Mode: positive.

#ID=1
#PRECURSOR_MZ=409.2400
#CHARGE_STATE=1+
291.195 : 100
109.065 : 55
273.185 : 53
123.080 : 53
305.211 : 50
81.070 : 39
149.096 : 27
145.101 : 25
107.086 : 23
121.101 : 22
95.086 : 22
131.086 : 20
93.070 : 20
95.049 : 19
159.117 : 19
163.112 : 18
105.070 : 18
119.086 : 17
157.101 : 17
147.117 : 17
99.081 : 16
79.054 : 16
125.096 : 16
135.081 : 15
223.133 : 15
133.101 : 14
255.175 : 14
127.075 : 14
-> Low-mass fragments fit 163.112 C11H15O+, 159.117 C12H15+, 157.101 C12H13+, 149.096 C10H13O+, 147.117 C11H15+, 145.101 C11H13+, 135.081 C9H11O+, 133.101 C10H13+, 131.086 C10H11+, 127.075 C7H11O2+, 125.096 C8H13O+, 123.080 C8H11O+, 121.101 C9H13+, 119.086 C9H11+, 109.065 C7H9O+, 107.086 C8H11+, 105.070 C8H9+, 99.081 C6H11O+, 95.086 C7H11+, 95.049 C6H7O+, 93.070 C7H9+, 81.070 C6H9+, 79.054 C6H7+. Tentative formulas, best first: C23H37O4S+ (100% of fragment height). RT 569 s.

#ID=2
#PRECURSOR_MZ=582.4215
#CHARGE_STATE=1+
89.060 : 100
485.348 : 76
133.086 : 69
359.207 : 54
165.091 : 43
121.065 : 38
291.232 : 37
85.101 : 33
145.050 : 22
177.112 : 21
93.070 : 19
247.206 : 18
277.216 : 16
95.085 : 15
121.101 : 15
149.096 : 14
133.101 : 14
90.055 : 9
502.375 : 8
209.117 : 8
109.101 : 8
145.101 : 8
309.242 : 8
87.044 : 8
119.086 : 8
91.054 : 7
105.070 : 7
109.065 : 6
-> Likely formula C29H56O10 ([M+NH4]+, ion C29H60NO10+). A better scan would help confirm this. Estimated probability 0.88. RT 664 s.
Annotated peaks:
85.101 C6H13+
87.044 C4H7O2+
89.060 C4H9O2+
91.054 C7H7+
93.070 C7H9+
95.085 C7H11+
105.070 C8H9+
109.065 C7H9O+
109.101 C8H13+
119.086 C9H11+
121.065 C8H9O+
121.101 C9H13+
133.086 C6H13O3+
133.101 C10H13+
145.050 C6H9O4+
145.101 C11H13+
149.096 C10H13O+
165.091 C10H13O2+
177.112 C8H17O4+
209.117 C12H17O3+
247.206 C17H27O+
277.216 C18H29O2+
291.232 C19H31O2+
309.242 C19H33O3+
485.348 C27H49O7+
502.375 C27H52NO7+
Ranked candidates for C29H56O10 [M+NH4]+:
CCCCCCCCCCCCCOCCOCCOCCOCCOCCOCCOC(=O)CCC(=O)O (in silico): 16%
none of these: 84%

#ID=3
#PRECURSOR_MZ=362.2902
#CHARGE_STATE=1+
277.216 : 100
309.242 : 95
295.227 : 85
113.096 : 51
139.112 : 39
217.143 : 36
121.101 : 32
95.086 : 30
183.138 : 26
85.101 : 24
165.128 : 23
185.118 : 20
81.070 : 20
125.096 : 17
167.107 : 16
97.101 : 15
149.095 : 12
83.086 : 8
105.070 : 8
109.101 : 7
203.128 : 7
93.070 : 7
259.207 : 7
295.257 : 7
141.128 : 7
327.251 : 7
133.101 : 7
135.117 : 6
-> Tentatively the lipid FA 18:1;O3 methyl ester (C19H36O5, [M+NH4]+). Estimated probability 0.56. RT 793 s.
Annotated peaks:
81.070 C6H9+
83.086 C6H11+
85.101 C6H13+
93.070 C7H9+
95.086 C7H11+
97.101 C7H13+
105.070 C8H9+
109.101 C8H13+
113.096 C7H13O+
121.101 C9H13+
125.096 C8H13O+
133.101 C10H13+
135.117 C10H15+
139.112 C9H15O+
141.128 C9H17O+
149.095 C10H13O+
165.128 C11H17O+
167.107 C10H15O2+
183.138 C11H19O2+
185.118 C10H17O3+
203.128 C10H19O4+
217.143 C11H21O4+
277.216 C18H29O2+
295.227 C18H31O3+
309.242 C19H33O3+

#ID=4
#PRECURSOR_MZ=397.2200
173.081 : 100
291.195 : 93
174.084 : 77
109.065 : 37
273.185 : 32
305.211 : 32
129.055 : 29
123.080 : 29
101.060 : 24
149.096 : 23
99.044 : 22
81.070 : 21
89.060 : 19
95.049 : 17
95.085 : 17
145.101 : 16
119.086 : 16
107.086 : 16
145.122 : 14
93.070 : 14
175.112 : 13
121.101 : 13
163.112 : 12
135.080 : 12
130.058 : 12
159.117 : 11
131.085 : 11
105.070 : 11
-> Low-mass fragments fit 173.081 C8H13O4+, 163.112 C11H15O+, 159.117 C12H15+, 149.096 C10H13O+, 145.122 C8H17O2+, 145.101 C11H13+, 135.080 C9H11O+, 131.085 C10H11+, 129.055 C6H9O3+, 123.080 C8H11O+, 121.101 C9H13+, 119.086 C9H11+, 109.065 C7H9O+, 107.086 C8H11+, 105.070 C8H9+, 101.060 C5H9O2+, 99.044 C5H7O2+, 95.085 C7H11+, 95.049 C6H7O+, 93.070 C7H9+, 89.060 C4H9O2+, 81.070 C6H9+. RT 522 s.

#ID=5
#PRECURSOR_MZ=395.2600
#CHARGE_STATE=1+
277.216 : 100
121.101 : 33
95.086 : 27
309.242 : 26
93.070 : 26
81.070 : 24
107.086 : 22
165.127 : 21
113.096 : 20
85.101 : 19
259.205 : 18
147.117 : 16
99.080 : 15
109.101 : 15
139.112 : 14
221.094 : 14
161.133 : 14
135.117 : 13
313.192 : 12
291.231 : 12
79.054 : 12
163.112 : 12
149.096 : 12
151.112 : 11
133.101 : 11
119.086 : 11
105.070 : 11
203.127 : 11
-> Low-mass fragments fit 165.127 C11H17O+, 163.112 C11H15O+, 161.133 C12H17+, 151.112 C10H15O+, 149.096 C10H13O+, 147.117 C11H15+, 139.112 C9H15O+, 135.117 C10H15+, 133.101 C10H13+, 121.101 C9H13+, 119.086 C9H11+, 113.096 C7H13O+, 109.101 C8H13+, 107.086 C8H11+, 105.070 C8H9+, 99.080 C6H11O+, 95.086 C7H11+, 93.070 C7H9+, 85.101 C6H13+, 81.070 C6H9+, 79.054 C6H7+. Tentative formulas, best first: C23H39O3S+ (92% of fragment height). RT 620 s.

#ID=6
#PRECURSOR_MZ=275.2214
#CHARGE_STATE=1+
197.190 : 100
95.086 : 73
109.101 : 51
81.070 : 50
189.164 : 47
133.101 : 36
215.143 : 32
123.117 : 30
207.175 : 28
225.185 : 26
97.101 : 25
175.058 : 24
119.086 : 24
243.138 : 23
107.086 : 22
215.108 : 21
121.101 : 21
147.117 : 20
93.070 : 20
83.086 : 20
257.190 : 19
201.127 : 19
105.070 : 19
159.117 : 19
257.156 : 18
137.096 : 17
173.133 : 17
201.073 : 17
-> Ion formula probably C15H31O4+. Estimated probability 0.63. RT 588 s.
Annotated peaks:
81.070 C6H9+
83.086 C6H11+
93.070 C7H9+
95.086 C7H11+
97.101 C7H13+
105.070 C8H9+
107.086 C8H11+
109.101 C8H13+
119.086 C9H11+
121.101 C9H13+
123.117 C9H15+
133.101 C10H13+
137.096 C9H13O+
147.117 C11H15+
159.117 C12H15+
173.133 C13H17+
189.164 C14H21+
197.190 C13H25O+
207.175 C14H23O+
225.185 C14H25O2+

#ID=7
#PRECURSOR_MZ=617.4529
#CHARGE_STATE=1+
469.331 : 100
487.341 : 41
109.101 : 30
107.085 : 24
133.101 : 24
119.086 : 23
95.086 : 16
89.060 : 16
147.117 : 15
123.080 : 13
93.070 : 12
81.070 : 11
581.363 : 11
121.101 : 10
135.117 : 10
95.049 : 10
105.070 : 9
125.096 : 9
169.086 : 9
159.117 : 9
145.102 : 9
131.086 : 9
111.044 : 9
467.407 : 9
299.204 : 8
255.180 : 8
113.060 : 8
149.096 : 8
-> Low-mass fragments fit 169.086 C9H13O3+, 159.117 C12H15+, 149.096 C10H13O+, 147.117 C11H15+, 145.102 C11H13+, 135.117 C10H15+, 133.101 C10H13+, 131.086 C10H11+, 125.096 C8H13O+, 123.080 C8H11O+, 121.101 C9H13+, 119.086 C9H11+, 113.060 C6H9O2+, 111.044 C6H7O2+, 109.101 C8H13+, 107.085 C8H11+, 105.070 C8H9+, 95.086 C7H11+, 95.049 C6H7O+, 93.070 C7H9+, 89.060 C4H9O2+, 81.070 C6H9+. RT 619 s.

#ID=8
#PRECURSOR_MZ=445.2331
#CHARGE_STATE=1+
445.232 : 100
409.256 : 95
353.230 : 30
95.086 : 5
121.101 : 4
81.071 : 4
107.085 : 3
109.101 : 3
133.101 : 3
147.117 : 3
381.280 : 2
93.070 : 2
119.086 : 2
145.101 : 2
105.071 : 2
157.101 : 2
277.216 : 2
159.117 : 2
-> Neutral losses: HCl to 409.256. Low-mass fragments fit 95.086 C7H11+. RT 590 s.

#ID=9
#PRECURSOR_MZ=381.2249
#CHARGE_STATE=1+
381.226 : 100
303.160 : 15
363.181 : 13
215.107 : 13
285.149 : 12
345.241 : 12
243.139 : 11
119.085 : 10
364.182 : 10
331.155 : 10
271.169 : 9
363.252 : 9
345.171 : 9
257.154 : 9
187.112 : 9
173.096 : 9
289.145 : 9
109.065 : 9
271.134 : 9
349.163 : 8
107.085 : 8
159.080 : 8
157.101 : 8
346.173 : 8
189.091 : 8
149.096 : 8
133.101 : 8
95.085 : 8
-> Likely formula C19H34O6 ([M+Na]+, ion C19H34NaO6+). Likely class: Fatty Acyls. Another ion of the same compound would help confirm this. Estimated probability 0.91. RT 459 s.
Annotated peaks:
95.085 C7H11+
107.085 C8H11+
109.065 C7H9O+
119.085 C9H11+
133.101 C10H13+
149.096 C10H13O+
157.101 C12H13+
159.080 C11H11O+
173.096 C12H13O+
187.112 C13H15O+
189.091 C12H13O2+
243.139 C16H19O2+
257.154 C17H21O2+
271.169 C18H23O2+
381.226 precursor

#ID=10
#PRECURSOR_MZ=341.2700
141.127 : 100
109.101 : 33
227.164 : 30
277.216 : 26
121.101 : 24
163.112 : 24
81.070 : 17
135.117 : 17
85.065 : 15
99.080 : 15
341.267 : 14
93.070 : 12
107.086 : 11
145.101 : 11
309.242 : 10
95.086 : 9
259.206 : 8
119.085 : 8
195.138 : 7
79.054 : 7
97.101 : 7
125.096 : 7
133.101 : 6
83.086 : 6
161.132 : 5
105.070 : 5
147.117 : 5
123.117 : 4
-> Tentative formulas, best first: C20H37O4+ (100% of fragment height). Assuming C20H37O4+: fragment formulas: 309.242 C19H33O3+, 277.216 C18H29O2+, 259.206 C18H27O+, 227.164 C13H23O3+, 195.138 C12H19O2+, 163.112 C11H15O+, 161.132 C12H17+, 147.117 C11H15+, 145.101 C11H13+, 141.127 C9H17O+, 135.117 C10H15+, 133.101 C10H13+, 125.096 C8H13O+, 123.117 C9H15+, 121.101 C9H13+, 119.085 C9H11+, 109.101 C8H13+, 107.086 C8H11+, 105.070 C8H9+, 99.080 C6H11O+, 97.101 C7H13+, 95.086 C7H11+, 93.070 C7H9+, 85.065 C5H9O+, 83.086 C6H11+, 81.070 C6H9+, 79.054 C6H7+. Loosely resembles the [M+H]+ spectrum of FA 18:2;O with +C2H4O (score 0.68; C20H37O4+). RT 619 s.

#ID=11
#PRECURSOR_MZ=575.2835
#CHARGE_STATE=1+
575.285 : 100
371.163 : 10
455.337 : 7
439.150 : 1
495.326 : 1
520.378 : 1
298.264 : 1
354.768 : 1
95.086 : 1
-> Neutral losses: SO3 to 495.326. Low-mass fragments fit 95.086 C7H11+. RT 717 s.

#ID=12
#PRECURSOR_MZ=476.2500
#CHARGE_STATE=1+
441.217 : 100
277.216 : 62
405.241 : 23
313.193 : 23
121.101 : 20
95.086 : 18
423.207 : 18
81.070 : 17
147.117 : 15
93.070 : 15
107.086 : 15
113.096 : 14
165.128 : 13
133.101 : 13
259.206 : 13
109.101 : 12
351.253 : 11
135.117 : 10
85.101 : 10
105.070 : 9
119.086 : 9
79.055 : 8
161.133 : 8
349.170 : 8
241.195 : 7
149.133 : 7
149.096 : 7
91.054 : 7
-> Low-mass fragments fit 165.128 C11H17O+, 161.133 C12H17+, 149.133 C11H17+, 149.096 C10H13O+, 147.117 C11H15+, 135.117 C10H15+, 133.101 C10H13+, 121.101 C9H13+, 119.086 C9H11+, 113.096 C7H13O+, 109.101 C8H13+, 107.086 C8H11+, 105.070 C8H9+, 95.086 C7H11+, 93.070 C7H9+, 91.054 C7H7+, 85.101 C6H13+, 81.070 C6H9+, 79.055 C6H7+. RT 580 s.

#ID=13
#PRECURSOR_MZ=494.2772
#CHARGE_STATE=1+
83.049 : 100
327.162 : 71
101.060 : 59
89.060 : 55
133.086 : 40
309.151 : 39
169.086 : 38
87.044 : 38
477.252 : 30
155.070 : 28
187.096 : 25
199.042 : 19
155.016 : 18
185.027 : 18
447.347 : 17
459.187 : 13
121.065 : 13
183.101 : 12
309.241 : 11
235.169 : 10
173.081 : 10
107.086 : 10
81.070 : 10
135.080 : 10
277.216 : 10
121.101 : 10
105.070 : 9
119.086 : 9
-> Neutral losses: NH3 to 477.252. Low-mass fragments fit 173.081 C8H13O4+, 169.086 C9H13O3+, 155.070 C8H11O3+, 135.080 C9H11O+, 133.086 C6H13O3+, 121.101 C9H13+, 121.065 C8H9O+, 119.086 C9H11+, 107.086 C8H11+, 105.070 C8H9+, 101.060 C5H9O2+, 89.060 C4H9O2+, 87.044 C4H7O2+, 83.049 C5H7O+, 81.070 C6H9+. RT 503 s.

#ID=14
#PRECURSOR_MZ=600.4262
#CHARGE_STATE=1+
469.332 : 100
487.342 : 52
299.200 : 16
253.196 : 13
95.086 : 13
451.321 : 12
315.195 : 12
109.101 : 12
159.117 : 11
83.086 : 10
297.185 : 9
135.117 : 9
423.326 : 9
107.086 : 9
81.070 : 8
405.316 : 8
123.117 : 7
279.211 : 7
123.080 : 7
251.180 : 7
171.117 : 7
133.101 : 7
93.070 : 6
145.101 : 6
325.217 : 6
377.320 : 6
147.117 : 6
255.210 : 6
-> Tentative formulas, best first: C36H58NO6+ (100% of fragment height). Assuming C36H58NO6+: fragment formulas: 487.342 C30H47O5+, 469.332 C30H45O4+, 451.321 C30H43O3+, 423.326 C29H43O2+, 405.316 C29H41O+, 377.320 C28H41+, 325.217 C22H29O2+, 315.195 C20H27O3+, 299.200 C20H27O2+, 297.185 C20H25O2+, 279.211 C21H27+, 255.210 C19H27+, 253.196 C19H25+, 251.180 C19H23+, 171.117 C13H15+, 159.117 C12H15+, 147.117 C11H15+, 145.101 C11H13+, 135.117 C10H15+, 133.101 C10H13+, 123.117 C9H15+, 123.080 C8H11O+, 109.101 C8H13+, 107.086 C8H11+, 95.086 C7H11+, 93.070 C7H9+, 83.086 C6H11+, 81.070 C6H9+. RT 618 s.

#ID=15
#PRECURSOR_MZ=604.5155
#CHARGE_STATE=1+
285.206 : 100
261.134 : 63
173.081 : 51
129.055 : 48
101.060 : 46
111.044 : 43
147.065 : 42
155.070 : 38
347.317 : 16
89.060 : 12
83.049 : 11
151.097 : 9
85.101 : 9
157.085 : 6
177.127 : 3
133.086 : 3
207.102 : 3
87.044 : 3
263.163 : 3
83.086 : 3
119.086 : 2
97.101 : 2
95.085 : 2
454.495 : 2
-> Tentative formulas, best first: C34H70NO7+ (100% of fragment height). Top candidate: [M+NH4]+ of C34H66O7. Assuming C34H70NO7+: fragment formulas: 347.317 C20H43O4+, 285.206 C16H29O4+, 261.134 C12H21O6+, 173.081 C8H13O4+, 157.085 C8H13O3+, 155.070 C8H11O3+, 151.097 C6H15O4+, 147.065 C6H11O4+, 129.055 C6H9O3+, 111.044 C6H7O2+, 101.060 C5H9O2+, 85.101 C6H13+, 83.049 C5H7O+. RT 730 s.

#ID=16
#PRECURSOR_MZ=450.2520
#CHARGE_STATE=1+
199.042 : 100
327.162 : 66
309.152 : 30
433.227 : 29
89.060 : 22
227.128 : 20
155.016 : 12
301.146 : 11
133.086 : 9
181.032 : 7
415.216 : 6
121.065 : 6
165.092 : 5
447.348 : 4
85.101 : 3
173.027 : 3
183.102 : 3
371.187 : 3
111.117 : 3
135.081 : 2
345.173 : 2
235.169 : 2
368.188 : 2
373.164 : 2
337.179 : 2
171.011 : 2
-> Low-mass fragments fit 133.086 C6H13O3+, 121.065 C8H9O+, 89.060 C4H9O2+. RT 496 s.

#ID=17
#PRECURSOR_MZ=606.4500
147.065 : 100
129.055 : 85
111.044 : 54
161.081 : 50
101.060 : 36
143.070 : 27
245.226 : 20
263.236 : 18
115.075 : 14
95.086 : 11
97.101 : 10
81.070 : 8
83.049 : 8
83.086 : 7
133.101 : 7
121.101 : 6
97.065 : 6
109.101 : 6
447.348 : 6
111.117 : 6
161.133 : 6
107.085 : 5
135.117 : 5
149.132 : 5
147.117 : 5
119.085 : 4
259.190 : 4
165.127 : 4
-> Tentative formulas, best first: C32H65NO7P+ (100% of fragment height); C39H60NO4+ (100% of fragment height). Top candidate: [M+H]+ of C32H64NO7P. Assuming C32H65NO7P+: main product ions: 263.236 C18H31O+, 259.190 C14H27O4+, 245.226 C18H29+, 165.127 C11H17O+, 161.133 C12H17+, 161.081 C7H13O4+, 149.132 C11H17+, 147.117 C11H15+, 147.065 C6H11O4+, 143.070 C7H11O3+, 135.117 C10H15+, 133.101 C10H13+, 129.055 C6H9O3+, 121.101 C9H13+, 119.085 C9H11+, 115.075 C6H11O2+, 111.117 C8H15+, 111.044 C6H7O2+, 109.101 C8H13+, 107.085 C8H11+, 101.060 C5H9O2+, 97.101 C7H13+, 97.065 C6H9O+, 95.086 C7H11+, 83.086 C6H11+, 83.049 C5H7O+, 81.070 C6H9+. RT 688 s.

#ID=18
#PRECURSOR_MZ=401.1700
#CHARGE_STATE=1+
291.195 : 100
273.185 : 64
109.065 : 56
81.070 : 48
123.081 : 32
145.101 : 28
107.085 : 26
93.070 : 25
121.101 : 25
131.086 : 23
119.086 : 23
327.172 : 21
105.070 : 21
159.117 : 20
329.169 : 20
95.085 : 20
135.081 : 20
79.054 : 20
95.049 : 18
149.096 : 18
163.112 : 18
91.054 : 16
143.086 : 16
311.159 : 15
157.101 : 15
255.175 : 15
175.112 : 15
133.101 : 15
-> Low-mass fragments fit 163.112 C11H15O+, 159.117 C12H15+, 157.101 C12H13+, 149.096 C10H13O+, 145.101 C11H13+, 143.086 C11H11+, 135.081 C9H11O+, 133.101 C10H13+, 131.086 C10H11+, 123.081 C8H11O+, 121.101 C9H13+, 119.086 C9H11+, 109.065 C7H9O+, 107.085 C8H11+, 105.070 C8H9+, 95.085 C7H11+, 95.049 C6H7O+, 93.070 C7H9+, 91.054 C7H7+, 81.070 C6H9+, 79.054 C6H7+. RT 530 s.

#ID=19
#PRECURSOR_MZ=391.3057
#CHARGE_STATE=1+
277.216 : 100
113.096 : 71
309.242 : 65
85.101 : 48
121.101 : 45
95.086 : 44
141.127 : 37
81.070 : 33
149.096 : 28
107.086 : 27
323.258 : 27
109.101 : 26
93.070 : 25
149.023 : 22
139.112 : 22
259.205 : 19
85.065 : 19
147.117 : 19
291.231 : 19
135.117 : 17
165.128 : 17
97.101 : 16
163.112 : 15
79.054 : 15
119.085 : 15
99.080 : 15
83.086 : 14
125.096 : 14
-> Tentative formulas, best first: C21H43O6+ (100% of fragment height). Top candidate: [M+H]+ of C21H42O6. Assuming C21H43O6+: fragment formulas: 323.258 C20H35O3+, 309.242 C19H33O3+, 291.231 C19H31O2+, 277.216 C18H29O2+, 259.205 C18H27O+, 165.128 C11H17O+, 163.112 C11H15O+, 149.096 C10H13O+, 147.117 C11H15+, 141.127 C9H17O+, 139.112 C9H15O+, 135.117 C10H15+, 125.096 C8H13O+, 121.101 C9H13+, 119.085 C9H11+, 113.096 C7H13O+, 109.101 C8H13+, 107.086 C8H11+, 99.080 C6H11O+, 97.101 C7H13+, 95.086 C7H11+, 93.070 C7H9+, 85.101 C6H13+, 85.065 C5H9O+, 83.086 C6H11+, 81.070 C6H9+, 79.054 C6H7+. RT 603 s.

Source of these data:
Source given for the study: environmental samples
Instrument: Q Exactive
Preparation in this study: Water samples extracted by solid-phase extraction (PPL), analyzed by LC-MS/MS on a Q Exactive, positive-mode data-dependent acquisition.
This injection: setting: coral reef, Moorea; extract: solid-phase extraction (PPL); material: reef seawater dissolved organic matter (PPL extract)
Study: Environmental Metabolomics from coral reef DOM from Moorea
